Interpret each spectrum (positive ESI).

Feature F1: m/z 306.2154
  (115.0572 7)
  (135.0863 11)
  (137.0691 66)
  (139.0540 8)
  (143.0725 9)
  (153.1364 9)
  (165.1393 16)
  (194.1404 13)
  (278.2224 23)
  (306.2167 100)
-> Fragments with one fitting formula: 165.1393 C10H17N2+. RT 3.2 min.

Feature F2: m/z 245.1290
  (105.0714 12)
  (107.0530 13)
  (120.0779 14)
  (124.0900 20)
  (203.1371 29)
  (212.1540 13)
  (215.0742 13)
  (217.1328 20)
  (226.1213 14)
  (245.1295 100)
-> Tentative composition C14H17N2O2+. Much of the strong signal is not assigned to this ion. RT 6.0 min.

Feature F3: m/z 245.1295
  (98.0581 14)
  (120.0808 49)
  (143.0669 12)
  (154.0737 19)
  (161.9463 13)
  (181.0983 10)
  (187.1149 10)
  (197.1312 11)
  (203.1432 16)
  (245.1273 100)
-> [M+H]+ of C14H16N2O2; a weak lead is cyclo(L-Phe-D-Pro), O=C1NC(Cc2ccccc2)C(=O)N2CCCC12 or something close to it. RT 6.9 min.

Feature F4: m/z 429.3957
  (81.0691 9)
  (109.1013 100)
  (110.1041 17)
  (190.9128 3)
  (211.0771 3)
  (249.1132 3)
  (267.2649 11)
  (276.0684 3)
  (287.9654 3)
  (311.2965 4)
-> Tentative composition C26H53O4+. A better scan would help confirm this. Estimated probability 0.82. RT 7.7 min.
Fragment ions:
  81.0691 C6H9+
  109.1013 C8H13+

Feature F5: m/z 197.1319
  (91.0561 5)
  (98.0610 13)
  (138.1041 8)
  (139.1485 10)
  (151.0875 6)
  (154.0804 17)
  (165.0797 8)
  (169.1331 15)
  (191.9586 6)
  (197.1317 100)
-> Unknown. RT 9.5 min.

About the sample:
Study organism: Homo sapiens
Acquired on: maXis
Run details: medium: tryptic soy broth; method: C18 reverse phase, positive ESI, maXis Impact HD; extract: SPE, 100% methanol elution; setting: anaerobic; material: culture supernatant; strain: Bifidobacterium sp. 12 1 47BFAA
Study: HMP cultures full set
Tags: bacteria, cultures, gut
Accession: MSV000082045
